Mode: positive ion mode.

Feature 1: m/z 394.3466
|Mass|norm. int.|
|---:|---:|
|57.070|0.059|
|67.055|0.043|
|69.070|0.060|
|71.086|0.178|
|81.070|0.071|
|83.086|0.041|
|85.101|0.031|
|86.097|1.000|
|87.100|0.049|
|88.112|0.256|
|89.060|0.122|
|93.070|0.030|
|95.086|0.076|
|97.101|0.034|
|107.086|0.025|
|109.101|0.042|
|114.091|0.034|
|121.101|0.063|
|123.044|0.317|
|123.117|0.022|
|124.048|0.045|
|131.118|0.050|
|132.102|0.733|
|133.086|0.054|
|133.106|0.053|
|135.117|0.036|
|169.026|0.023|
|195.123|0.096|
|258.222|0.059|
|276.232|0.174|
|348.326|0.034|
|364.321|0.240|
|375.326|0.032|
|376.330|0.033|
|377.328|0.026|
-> Low-mass fragments fit 95.086 C7H11+, 89.060 C4H9O2+, 88.112 C5H14N+, 86.097 C5H12N+, 81.070 C6H9+, 71.086 C5H11+, 69.070 C5H9+, 57.070 C4H9+. Often a marker: 86.097 (leucine or isoleucine immonium); isomers are possible. Retention time: 5.7 min.

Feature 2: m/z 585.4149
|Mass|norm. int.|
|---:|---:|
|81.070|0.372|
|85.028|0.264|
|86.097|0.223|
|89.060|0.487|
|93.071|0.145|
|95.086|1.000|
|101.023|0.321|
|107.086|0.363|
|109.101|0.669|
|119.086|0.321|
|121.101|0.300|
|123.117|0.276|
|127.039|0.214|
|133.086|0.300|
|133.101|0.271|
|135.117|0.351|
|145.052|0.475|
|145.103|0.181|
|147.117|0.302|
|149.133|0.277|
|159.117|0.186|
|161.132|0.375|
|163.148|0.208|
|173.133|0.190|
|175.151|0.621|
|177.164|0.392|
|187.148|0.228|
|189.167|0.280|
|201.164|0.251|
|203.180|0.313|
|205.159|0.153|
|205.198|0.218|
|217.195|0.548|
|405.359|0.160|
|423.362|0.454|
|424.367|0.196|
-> Losses from the precursor: C6H10O5 to 423.362. Low-mass fragments fit 173.133 C13H17+, 161.132 C12H17+, 159.117 C12H15+, 149.133 C11H17+, 147.117 C11H15+, 135.117 C10H15+, 133.101 C10H13+, 123.117 C9H15+, 119.086 C9H11+, 109.101 C8H13+, 107.086 C8H11+, 101.023 C4H5O3+, 95.086 C7H11+, 93.071 C7H9+, 89.060 C4H9O2+, 86.097 C5H12N+, 85.028 C4H5O2+, 81.070 C6H9+. Often a marker: 89.060 (polyethylene glycol unit), 86.097 (leucine or isoleucine immonium); isomers are possible. Retention time: 5.7 min.

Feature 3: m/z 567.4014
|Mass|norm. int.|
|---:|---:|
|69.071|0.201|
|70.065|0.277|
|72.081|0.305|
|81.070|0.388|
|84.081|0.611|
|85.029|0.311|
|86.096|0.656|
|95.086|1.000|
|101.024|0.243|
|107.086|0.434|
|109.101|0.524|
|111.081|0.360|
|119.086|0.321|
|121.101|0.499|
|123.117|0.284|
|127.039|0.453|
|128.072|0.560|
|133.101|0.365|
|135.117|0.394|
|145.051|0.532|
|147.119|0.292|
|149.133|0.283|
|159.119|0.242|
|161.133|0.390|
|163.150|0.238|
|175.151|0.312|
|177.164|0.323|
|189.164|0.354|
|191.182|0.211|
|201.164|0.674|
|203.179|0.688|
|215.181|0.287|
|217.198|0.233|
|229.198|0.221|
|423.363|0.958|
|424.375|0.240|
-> Low-mass fragments fit 161.133 C12H17+, 149.133 C11H17+, 135.117 C10H15+, 133.101 C10H13+, 123.117 C9H15+, 119.086 C9H11+, 109.101 C8H13+, 107.086 C8H11+, 95.086 C7H11+, 86.096 C5H12N+, 85.029 C4H5O2+, 84.081 C5H10N+, 81.070 C6H9+, 72.081 C4H10N+, 70.065 C4H8N+, 69.071 C5H9+. Often a marker: 86.096 (leucine or isoleucine immonium), 84.081 (lysine or pipecolate immonium), 70.065 (proline immonium); isomers are possible. Tentative formulas, best first: C31H55N2O7+, score 0.18. Retention time: 5.7 min.

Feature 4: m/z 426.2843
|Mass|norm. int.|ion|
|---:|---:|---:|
|67.055|0.192|C5H7+|
|69.070|0.299|C5H9+|
|81.070|0.549|C6H9+|
|83.086|0.247|C6H11+|
|93.070|0.237|C7H9+|
|95.086|0.649|C7H11+|
|97.101|0.167|C7H13+|
|107.086|0.292|C8H11+|
|109.101|0.566|C8H13+|
|110.060|0.229|C6H8NO+|
|119.086|0.219|C9H11+|
|121.101|0.381||
|123.117|0.235|C9H15+|
|133.101|0.209|C10H13+|
|135.117|0.355|C10H15+|
|147.117|0.203|C11H15+|
|149.133|0.184|C11H17+|
|151.076|0.488|C9H11O2+|
|154.050|0.920|C7H8NO3+|
|165.091|0.303|C10H13O2+|
|177.164|0.300|C13H21+|
|178.050|0.254|C9H8NO3+|
|189.164|0.175|C14H21+|
|191.107|0.271|C12H15O2+|
|196.061|0.400|C9H10NO4+|
|247.096|0.219||
|304.263|0.291|C20H34NO+|
|322.274|0.231|C20H36NO2+|
|330.243|0.498|C21H32NO2+ (C2H8O4 lost)|
|348.254|1.000|C21H34NO3+ (C2H6O3 lost)|
|349.245|0.425||
|366.264|0.471|C21H36NO4+ (C2H4O2 lost)|
|372.254|0.166|C23H34NO3+ (3 H2O lost)|
|384.276|0.175|C21H38NO5+ (C2H2O lost)|
|390.264|0.385|C23H36NO4+ (2 H2O lost)|
|408.275|0.204|C23H38NO5+ (H2O lost)|
-> Ion formula C23H40NO6+; adduct and structure open. A better scan would help confirm this. (p = 0.91). Retention time: 5.7 min.

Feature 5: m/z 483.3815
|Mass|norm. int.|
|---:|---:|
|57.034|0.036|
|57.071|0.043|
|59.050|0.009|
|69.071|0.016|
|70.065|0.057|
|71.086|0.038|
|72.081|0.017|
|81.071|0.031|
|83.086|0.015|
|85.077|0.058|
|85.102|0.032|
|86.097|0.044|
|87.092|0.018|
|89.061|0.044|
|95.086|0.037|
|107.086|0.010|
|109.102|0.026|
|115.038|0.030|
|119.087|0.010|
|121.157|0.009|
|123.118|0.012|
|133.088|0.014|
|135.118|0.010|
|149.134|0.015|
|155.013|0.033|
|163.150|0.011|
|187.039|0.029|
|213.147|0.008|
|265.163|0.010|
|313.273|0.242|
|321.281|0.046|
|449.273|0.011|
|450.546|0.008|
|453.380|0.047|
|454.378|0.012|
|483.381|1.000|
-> Low-mass fragments fit 109.102 C8H13+, 95.086 C7H11+, 89.061 C4H9O2+, 87.092 C4H11N2+, 86.097 C5H12N+, 85.102 C6H13+, 85.077 C4H9N2+, 83.086 C6H11+, 81.071 C6H9+, 72.081 C4H10N+, 71.086 C5H11+, 70.065 C4H8N+, 69.071 C5H9+, 57.071 C4H9+, 57.034 C3H5O+. Often a marker: 89.061 (polyethylene glycol unit), 86.097 (leucine or isoleucine immonium), 70.065 (proline immonium); isomers are possible. Tentative formulas, best first: C27H51N2O5+, score 0.18. Retention time: 5.7 min.

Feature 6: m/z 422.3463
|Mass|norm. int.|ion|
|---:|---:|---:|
|57.070|0.330|C4H9+|
|70.065|0.099||
|71.086|0.345|C5H11+|
|73.029|0.697|C3H5O2+|
|81.070|0.068|C6H9+|
|85.101|0.235|C6H13+|
|89.060|0.791||
|95.086|0.115|C7H11+|
|107.071|0.079|C4H11O3+|
|107.086|0.078|C8H11+|
|109.101|0.128|C8H13+|
|119.087|0.075|C9H11+|
|121.101|0.103||
|133.086|0.422||
|133.103|0.054||
|135.117|0.082|C10H15+|
|144.081|0.109||
|145.103|0.063||
|147.119|0.057||
|149.133|0.079|C11H17+|
|151.076|0.101|C9H11O2+|
|151.099|0.057||
|159.117|0.061|C12H15+|
|159.149|0.079||
|165.094|0.065||
|177.113|0.103||
|177.164|0.102|C13H21+|
|187.148|0.067|C14H19+|
|189.167|0.058||
|191.107|0.085|C12H15O2+|
|195.123|1.000|C8H19O5+|
|196.130|0.087||
|201.164|0.085|C15H21+|
|223.118|0.160|C9H19O6+|
|247.173|0.058||
|377.326|0.140|C21H45O5+ (CH3NO lost)|
-> C22H48NO6+; most likely C22H44O6 as [M+NH4]+. No structure assigned. (p = 0.89). Retention time: 5.8 min.
Candidates for C22H44O6 [M+NH4]+, with the chance of each: CCCCCCCCCCCCCOCCOCCOCCOCCOC=O (in silico), p=0.20 | not listed, p=0.80

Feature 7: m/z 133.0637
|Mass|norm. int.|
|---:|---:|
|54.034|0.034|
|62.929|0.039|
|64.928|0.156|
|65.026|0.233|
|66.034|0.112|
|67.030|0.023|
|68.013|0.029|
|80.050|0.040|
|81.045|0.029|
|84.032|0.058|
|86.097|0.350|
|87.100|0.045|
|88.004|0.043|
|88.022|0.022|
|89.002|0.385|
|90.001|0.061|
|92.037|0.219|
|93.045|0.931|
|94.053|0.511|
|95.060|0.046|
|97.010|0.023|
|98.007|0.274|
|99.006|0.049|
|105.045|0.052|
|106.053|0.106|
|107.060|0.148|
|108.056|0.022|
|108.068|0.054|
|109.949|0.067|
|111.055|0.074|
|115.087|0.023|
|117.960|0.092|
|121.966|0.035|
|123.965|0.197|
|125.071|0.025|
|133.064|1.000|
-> Losses from the precursor: HCN to 106.053. Low-mass fragments fit 86.097 C5H12N+, 66.034 C4H4N+. Often a marker: 86.097 (leucine or isoleucine immonium); isomers are possible. Retention time: 5.9 min.

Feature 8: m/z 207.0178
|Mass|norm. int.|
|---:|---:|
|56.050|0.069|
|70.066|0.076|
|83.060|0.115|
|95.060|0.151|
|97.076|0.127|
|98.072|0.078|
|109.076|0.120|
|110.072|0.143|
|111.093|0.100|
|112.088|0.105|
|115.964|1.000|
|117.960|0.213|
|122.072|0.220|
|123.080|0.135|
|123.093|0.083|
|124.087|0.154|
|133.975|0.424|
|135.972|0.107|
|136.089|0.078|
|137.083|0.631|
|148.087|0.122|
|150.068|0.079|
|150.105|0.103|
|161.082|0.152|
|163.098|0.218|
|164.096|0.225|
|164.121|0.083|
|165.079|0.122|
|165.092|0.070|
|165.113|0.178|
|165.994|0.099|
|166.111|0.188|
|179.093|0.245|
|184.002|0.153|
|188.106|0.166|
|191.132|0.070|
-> Low-mass fragments fit 95.060 C5H7N2+, 83.060 C4H7N2+, 70.066 C4H8N+, 56.050 C3H6N+. Retention time: 6.4 min.

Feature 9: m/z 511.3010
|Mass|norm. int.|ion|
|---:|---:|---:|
|57.034|0.052|C3H5O+|
|69.071|0.028||
|71.049|0.119|C4H7O+|
|73.029|0.023||
|83.086|0.028||
|89.060|0.044|C4H9O2+|
|97.102|0.041|C7H13+|
|98.985|0.022||
|111.118|0.022||
|137.002|0.020||
|145.086|1.000|C7H13O3+|
|146.089|0.077||
|155.010|0.150|C3H8O5P+|
|211.040|0.030||
|225.055|0.021||
|281.078|0.124|C10H18O7P+|
|282.085|0.022||
|339.296|0.027||
-> Tentative composition C24H48O9P+. Retention time: 6.5 min.

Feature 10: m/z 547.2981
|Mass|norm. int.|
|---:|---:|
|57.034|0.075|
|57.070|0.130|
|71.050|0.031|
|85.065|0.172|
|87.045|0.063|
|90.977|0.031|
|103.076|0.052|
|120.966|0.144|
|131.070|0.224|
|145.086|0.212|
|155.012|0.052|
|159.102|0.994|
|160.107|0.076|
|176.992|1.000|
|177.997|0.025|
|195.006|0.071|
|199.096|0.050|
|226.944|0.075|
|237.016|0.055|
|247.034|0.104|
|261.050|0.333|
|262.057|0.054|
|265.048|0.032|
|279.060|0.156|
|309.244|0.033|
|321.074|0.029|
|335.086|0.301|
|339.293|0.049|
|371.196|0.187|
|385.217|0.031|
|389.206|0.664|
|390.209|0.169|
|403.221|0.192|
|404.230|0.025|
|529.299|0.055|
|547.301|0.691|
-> Low-mass fragments fit 103.076 C5H11O2+, 87.045 C4H7O2+, 57.070 C4H9+, 57.034 C3H5O+. Retention time: 7.7 min.

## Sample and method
Organism: Mus musculus
Acquired on: Q-Exactive
Preparation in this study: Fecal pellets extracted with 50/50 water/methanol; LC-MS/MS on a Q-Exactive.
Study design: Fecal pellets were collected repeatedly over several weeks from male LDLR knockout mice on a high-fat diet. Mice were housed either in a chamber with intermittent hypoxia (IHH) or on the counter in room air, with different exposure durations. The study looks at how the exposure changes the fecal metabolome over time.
Latitude and longitude as deposited: 32.84 N, 117.26 W
Treatment: intermittent hypoxia (IHH)
Material: feces
Time: collection 1
Setting: In chamber
Dose: 6 weeks
Genotype: LDLR knockout
Medium: high-fat diet
Extract: 50/50 water/methanol
Cage: 5
Study: Mouse Fecal Metabolites
Repository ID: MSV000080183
